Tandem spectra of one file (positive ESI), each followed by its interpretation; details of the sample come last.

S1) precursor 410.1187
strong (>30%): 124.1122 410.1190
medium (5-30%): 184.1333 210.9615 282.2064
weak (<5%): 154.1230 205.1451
Candidate ion formulas, none certain: C20H25ClNO4S+ 0.10. Small ions: 124.1122 C8H14N+. Eluted at 307 s.

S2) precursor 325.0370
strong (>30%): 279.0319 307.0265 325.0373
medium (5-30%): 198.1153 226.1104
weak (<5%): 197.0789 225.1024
Candidate ion formulas, none certain: C14H13O7S+ 0.17; C17H10ClN2O3+ 0.12. Neutral losses: H2O to 307.0265, CH2O2 to 279.0319. Eluted at 326 s.

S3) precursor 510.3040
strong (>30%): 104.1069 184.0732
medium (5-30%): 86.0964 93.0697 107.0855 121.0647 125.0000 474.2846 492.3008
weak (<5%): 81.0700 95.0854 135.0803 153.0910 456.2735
Candidate ion formulas, none certain: C25H45NNaO8+ 0.15. Small ions: 121.0647 C8H9O+, 107.0855 C8H11+, 104.1069 C5H14NO+, 93.0697 C7H9+, 86.0964 C5H12N+. Eluted at 523 s.

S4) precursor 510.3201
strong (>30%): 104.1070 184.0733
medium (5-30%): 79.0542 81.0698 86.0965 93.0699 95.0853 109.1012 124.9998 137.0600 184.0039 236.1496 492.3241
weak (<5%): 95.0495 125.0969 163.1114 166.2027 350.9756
Tentatively the lipid LPC 16:1;O (C24H48NO8P, [M+H]+). (p = 0.91). Eluted at 527 s.
Peaks:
  79.0542 C6H7+
  81.0698 C6H9+
  86.0965 C5H12N+
  93.0699 C7H9+
  95.0495 C6H7O+
  95.0853 C7H11+
  104.1070 C5H14NO+
  109.1012 C8H13+
  124.9998 C2H6O4P+
  125.0969 C8H13O+
  137.0600 C8H9O2+
  163.1114 C11H15O+
  184.0733 C5H15NO4P+
  236.1496 C10H22NO5+

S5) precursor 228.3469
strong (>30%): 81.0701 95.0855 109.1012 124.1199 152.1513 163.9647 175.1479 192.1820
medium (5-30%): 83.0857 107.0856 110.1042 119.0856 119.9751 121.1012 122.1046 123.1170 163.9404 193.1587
Unassigned. Eluted at 592 s.

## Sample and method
Source given for the study: environmental samples
Mass spectrometer: Q Exactive
Study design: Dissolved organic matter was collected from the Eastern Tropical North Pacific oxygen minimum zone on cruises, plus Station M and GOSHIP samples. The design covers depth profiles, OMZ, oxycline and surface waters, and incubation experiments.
Sample metadata: extract: solid phase extraction (PPL), methanol; material: dissolved organic matter from seawater (PPL extract); setting: oxycline; method: C18 reverse phase, Q Exactive, positive ESI
Project: Lab ETNP 2017 and 2018
